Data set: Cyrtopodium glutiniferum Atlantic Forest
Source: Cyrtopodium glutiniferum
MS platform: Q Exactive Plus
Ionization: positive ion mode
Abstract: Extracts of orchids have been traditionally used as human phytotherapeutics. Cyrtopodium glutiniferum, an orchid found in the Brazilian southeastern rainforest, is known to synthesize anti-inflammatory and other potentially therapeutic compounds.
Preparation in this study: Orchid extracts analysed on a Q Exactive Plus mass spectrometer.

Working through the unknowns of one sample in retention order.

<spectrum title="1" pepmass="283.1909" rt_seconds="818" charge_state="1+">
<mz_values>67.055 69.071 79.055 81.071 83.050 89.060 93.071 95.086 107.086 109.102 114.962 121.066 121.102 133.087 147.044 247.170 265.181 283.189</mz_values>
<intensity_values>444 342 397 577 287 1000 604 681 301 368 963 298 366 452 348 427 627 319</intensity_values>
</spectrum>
C16H27O4+; most likely C16H26O4 as [M+H]+. No structure assigned. Confidence 0.86.
Assigned peaks: 283.189 C16H27O4+ (precursor) | 265.181 C16H25O3+ (H2O lost) | 247.170 C16H23O2+ (2 H2O lost) | 147.044 C9H7O2+ | 121.102 C9H13+ | 121.066 C8H9O+ | 109.102 C8H13+ | 107.086 C8H11+ | 95.086 C7H11+ | 93.071 C7H9+ | 83.050 C5H7O+ | 81.071 C6H9+ | 79.055 C6H7+ | 69.071 C5H9+ | 67.055 C5H7+

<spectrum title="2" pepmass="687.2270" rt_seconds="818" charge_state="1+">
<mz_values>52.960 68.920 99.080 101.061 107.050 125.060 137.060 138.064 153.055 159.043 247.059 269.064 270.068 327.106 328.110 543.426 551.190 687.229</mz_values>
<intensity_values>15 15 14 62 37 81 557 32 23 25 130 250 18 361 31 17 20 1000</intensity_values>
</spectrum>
C32H40NaO15+; most likely C32H40O15 as [M+Na]+. No structure assigned. Confidence 0.87.
Assigned peaks: 687.229 C32H40NaO15+ (precursor) | 327.106 C13H20NaO8+ | 269.064 C10H14NaO7+ | 247.059 C11H12NaO5+ | 159.043 C8H8NaO2+ | 153.055 C8H9O3+ | 137.060 C8H9O2+ | 125.060 C7H9O2+ | 107.050 C7H7O+ | 101.061 C5H9O2+

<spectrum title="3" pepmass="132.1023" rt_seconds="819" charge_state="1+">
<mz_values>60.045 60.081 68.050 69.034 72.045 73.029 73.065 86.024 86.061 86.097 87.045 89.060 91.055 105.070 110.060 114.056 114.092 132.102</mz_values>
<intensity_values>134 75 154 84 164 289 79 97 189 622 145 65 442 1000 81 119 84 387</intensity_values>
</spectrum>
C6H14NO2+; most likely C6H13NO2 as [M+H]+. No structure assigned. Confidence 0.98.
Assigned peaks: 132.102 C6H14NO2+ (precursor) | 114.092 C6H12NO+ (H2O lost) | 89.060 C4H9O2+ (C2H5N lost) | 87.045 C4H7O2+ (C2H7N lost) | 86.097 C5H12N+ (CH2O2 lost) | 86.061 C4H8NO+ (C2H6O lost) | 73.065 C4H9O+ (C2H5NO lost) | 73.029 C3H5O2+ (C3H9N lost) | 72.045 C3H6NO+ (C3H8O lost) | 69.034 C4H5O+ (C2H9NO lost) | 68.050 C4H6N+ (C2H8O2 lost) | 60.081 C3H10N+ (C3H4O2 lost) | 60.045 C2H6NO+ (C4H8O lost)

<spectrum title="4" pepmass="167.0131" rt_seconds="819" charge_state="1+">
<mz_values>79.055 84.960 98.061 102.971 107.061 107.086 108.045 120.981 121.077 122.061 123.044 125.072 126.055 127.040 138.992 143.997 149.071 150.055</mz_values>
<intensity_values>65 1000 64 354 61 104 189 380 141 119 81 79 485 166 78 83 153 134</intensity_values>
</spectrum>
Probably not a sample metabolite as such: calcium adduct ion, CaC5H7N2O2+. Confidence 0.65.

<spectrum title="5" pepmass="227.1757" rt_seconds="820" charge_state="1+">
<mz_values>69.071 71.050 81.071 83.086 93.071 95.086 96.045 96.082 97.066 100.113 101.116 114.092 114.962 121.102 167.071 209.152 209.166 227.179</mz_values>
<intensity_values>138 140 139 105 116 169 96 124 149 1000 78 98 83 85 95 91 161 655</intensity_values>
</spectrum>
Ranked ion formulas (unconfirmed): C12H23N2O2+, score 0.90. If C12H23N2O2+: main product ions: 209.166 C12H21N2O+, 121.102 C9H13+, 114.092 C6H12NO+, 100.113 C6H14N+, 97.066 C6H9O+, 96.082 C6H10N+, 96.045 C5H6NO+, 95.086 C7H11+, 93.071 C7H9+, 83.086 C6H11+, 81.071 C6H9+, 71.050 C4H7O+, 69.071 C5H9+. Losses from the precursor: H2O to 209.166.

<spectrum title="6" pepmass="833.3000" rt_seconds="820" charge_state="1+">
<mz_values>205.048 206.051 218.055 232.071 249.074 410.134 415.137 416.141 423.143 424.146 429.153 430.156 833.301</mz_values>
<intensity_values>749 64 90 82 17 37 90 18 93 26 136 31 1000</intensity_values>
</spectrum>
Tentatively COc1cc(C(O)C(CO)Oc2c(OC)cc(C(O)C(CO)Oc3c(OC)cc(C4Oc5c(OC)cc(C=CCO)cc5C4CO)cc3OC)cc2OC)ccc1O or a related isomer (C42H50O16, [M+Na]+). Confidence 0.51.
Chance of each structure for C42H50O16 [M+Na]+: COc1cc(C(O)C(CO)Oc2c(OC)cc(C(O)C(CO)Oc3c(OC)cc(C4Oc5c(OC)cc(C=CCO)cc5C4CO)cc3OC)cc2OC)ccc1O, p=32% | COc1cc(C(O)C(CO)Oc2c(OC)cc(C3OCC4C(c5cc(OC)c(OC(CO)C(O)c6ccc(O)c(OC)c6)c(OC)c5)OCC34)cc2OC)ccc1O, p=5% | Phyllostadimer A, COc1cc(C(O)C2COC(c3cc(OC)c(O)c(OC)c3)C(C3COC(C(O)c4ccc(O)c(OC)c4)COC3c3cc(OC)c(O)c(OC)c3)CO2)ccc1O, p=4% | COc1cc(C(O)C(CO)Oc2c(OC)cc(C3OCC4C(c5cc(OC)c(OC(CO)C(O)c6cccc(O)c6OC)c(OC)c5)OCC34)cc2OC)ccc1O, p=4% | other, p=55%
Assigned peaks: 833.301 C42H50NaO16+ (precursor) | 429.153 C21H26NaO8+ | 423.143 C22H24NaO7+ | 232.071 C11H13NaO4+• | 218.055 C10H11NaO4+• | 205.048 C9H10NaO4+

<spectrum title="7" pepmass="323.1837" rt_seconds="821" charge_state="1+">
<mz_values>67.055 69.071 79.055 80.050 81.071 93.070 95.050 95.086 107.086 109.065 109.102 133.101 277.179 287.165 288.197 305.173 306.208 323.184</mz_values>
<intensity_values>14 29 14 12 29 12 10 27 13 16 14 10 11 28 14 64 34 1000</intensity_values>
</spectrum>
C16H28NaO5+; most likely C16H28O5 as [M+Na]+. No structure assigned. Confidence 0.91.
Assigned peaks: 323.184 C16H28NaO5+ (precursor) | 277.179 C15H26NaO3+ (CH2O2 lost) | 133.101 C10H13+ | 109.102 C8H13+ | 109.065 C7H9O+ | 107.086 C8H11+ | 95.086 C7H11+ | 95.050 C6H7O+ | 93.070 C7H9+ | 81.071 C6H9+ | 79.055 C6H7+ | 69.071 C5H9+ | 67.055 C5H7+

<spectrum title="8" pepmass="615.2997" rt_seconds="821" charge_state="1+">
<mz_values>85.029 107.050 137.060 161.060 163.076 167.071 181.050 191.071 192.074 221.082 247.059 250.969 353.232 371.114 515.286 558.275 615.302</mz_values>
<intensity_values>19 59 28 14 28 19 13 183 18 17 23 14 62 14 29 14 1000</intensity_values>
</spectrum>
Ion formula probably C28H48NaO13+. This ion alone may not settle the call. Confidence 0.61.
Assigned peaks: 615.302 C28H48NaO13+ (precursor) | 515.286 C24H44NaO10+ | 353.232 C18H34NaO5+ | 247.059 C11H12NaO5+ | 221.082 C12H13O4+ | 191.071 C11H11O3+ | 181.050 C9H9O4+ | 167.071 C9H11O3+ | 163.076 C10H11O2+ | 137.060 C8H9O2+ | 107.050 C7H7O+ | 85.029 C4H5O2+
